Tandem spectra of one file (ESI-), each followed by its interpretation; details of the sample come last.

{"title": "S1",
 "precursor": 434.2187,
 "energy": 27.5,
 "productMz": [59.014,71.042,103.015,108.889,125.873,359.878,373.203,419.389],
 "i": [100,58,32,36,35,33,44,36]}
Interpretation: Best ion formula, uncertain: C23H32NO7-. Some main peaks are unassigned, so the spectrum may be mixed.

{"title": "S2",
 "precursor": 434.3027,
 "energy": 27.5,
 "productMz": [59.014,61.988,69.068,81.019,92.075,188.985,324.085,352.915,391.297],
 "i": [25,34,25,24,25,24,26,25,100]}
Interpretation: Tentative formulas, best first: C24H40N3O4-, score 0.29. Mass differences fit HNCO to 391.297. By mass alone: 59.014 C2H3O2-.

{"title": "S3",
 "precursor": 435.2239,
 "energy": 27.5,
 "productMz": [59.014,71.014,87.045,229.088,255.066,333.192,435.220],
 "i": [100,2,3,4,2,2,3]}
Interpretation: Best ion formula, uncertain: C20H35O10-. This spectrum alone may not be enough to confirm it. Estimated probability 0.54.
Peaks:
59.014: C2H3O2-
435.220: C20H35O10- precursor
Possible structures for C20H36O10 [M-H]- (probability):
16% C=CC(CCCCC)OC1OC(COC2OC(C)C(O)C(O)C2O)C(O)C(O)C1O
84% something else

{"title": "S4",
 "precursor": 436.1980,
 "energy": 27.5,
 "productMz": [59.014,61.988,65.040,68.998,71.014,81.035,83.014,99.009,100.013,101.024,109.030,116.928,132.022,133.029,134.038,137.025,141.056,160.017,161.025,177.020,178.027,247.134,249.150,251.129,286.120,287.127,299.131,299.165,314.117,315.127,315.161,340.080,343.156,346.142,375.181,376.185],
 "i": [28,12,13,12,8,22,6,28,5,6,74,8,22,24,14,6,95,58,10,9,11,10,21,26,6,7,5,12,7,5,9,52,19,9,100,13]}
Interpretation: Tentative formulas, best first: C22H30NO8-, score 0.85. If C22H30NO8-: peaks explained: 375.181 C21H27O6-, 343.156 C20H23O5-, 315.161 C19H23O4-, 299.165 C19H23O3-, 251.129 C14H19O4-, 249.150 C15H21O3-, 247.134 C15H19O3-, 177.020 C9H5O4-, 161.025 C9H5O3-, 141.056 C7H9O3-, 137.025 C7H5O3-, 133.029 C8H5O2-, 109.030 C6H5O2-, 101.024 C4H5O3-, 99.009 C4H3O3-, 83.014 C4H3O2-, 81.035 C5H5O-, 71.014 C3H3O2-, 68.998 C3HO2-, 65.040 C5H5-, 59.014 C2H3O2-.

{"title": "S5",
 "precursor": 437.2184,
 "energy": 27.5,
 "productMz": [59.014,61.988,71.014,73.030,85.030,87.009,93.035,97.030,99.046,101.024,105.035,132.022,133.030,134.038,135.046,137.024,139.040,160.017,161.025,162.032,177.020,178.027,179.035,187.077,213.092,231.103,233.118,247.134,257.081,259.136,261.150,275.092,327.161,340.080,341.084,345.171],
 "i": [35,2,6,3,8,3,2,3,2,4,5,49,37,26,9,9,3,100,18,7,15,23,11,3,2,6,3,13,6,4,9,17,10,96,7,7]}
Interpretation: Best ion formula, uncertain: C23H33O8-. Estimated probability 0.83.
Peaks:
59.014: C2H3O2-
71.014: C3H3O2-
85.030: C4H5O2-
105.035: C7H5O-
133.030: C8H5O2-
134.038: C8H6O2-•
135.046: C8H7O2-
137.024: C7H5O3-
161.025: C9H5O3-
177.020: C9H5O4-
178.027: C9H6O4-•
179.035: C9H7O4-
231.103: C14H15O3-
247.134: C15H19O3-
261.150: C16H21O3-
275.092: C15H15O5-
327.161: C20H23O4-
345.171: C20H25O5- (C3H8O3 lost)

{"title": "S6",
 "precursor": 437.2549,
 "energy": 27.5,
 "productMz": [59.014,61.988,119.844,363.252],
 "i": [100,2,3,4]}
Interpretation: Best ion formula, uncertain: C24H37O7-. Estimated probability 0.74.
Peaks:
59.014: C2H3O2-

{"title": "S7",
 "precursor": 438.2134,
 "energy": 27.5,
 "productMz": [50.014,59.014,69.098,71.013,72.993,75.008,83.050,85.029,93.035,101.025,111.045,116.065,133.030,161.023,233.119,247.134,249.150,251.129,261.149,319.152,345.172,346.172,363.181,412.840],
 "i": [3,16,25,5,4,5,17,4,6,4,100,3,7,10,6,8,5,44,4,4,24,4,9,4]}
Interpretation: Tentative formulas, best first: C22H32NO8-, score 0.85. If right, neutral C22H33NO8, [M-H]-. If C22H32NO8-: peaks explained: 363.181 C20H27O6-, 345.172 C20H25O5-, 251.129 C14H19O4-, 249.150 C15H21O3-, 247.134 C15H19O3-, 233.119 C14H17O3-, 133.030 C8H5O2-, 111.045 C6H7O2-, 93.035 C6H5O-, 83.050 C5H7O-, 75.008 C2H3O3-, 71.013 C3H3O2-, 59.014 C2H3O2-.

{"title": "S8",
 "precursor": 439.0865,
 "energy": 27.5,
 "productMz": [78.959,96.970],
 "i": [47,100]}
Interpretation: Best ion formula, uncertain: C12H24O15P-. Estimated probability 0.67.
Peaks:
78.959: O3P-
96.970: H2O4P-

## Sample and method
Study organism: Leonurus japonicus
MS platform: Q Exactive
Title: Reference metabolome of Leonurus japonicus, several tissues, redundant spectra removed
